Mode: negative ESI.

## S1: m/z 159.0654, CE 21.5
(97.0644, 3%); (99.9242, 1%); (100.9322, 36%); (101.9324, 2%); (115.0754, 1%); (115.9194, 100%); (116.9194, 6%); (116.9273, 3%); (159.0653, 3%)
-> Reads as inorganic or metal-containing ion. The spectrum may be mixed. RT 2199 s.

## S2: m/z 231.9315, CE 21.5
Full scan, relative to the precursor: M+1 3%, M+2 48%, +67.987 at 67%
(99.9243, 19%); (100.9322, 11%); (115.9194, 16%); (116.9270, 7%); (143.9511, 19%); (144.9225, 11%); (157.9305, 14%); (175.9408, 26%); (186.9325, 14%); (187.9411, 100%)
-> Reads as inorganic or metal-containing ion. RT 2199 s.

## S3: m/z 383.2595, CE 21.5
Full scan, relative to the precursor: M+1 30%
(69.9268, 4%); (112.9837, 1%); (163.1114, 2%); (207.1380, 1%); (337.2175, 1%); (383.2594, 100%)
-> The ion is C25H35O3-. A better scan would help confirm this. RT 2199 s.

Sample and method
Source: Solanum lycopersicum
Acquired on: Thermo Q Exactive Plus Orbitrap
Preparation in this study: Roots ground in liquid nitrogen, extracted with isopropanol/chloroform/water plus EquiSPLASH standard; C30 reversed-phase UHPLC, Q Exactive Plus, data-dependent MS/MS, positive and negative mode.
Material: roots
Extract: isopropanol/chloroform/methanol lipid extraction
Method: C30 reversed phase, negative mode
Treatment: control (no waterlogging)
Strain: Moneymaker
Project: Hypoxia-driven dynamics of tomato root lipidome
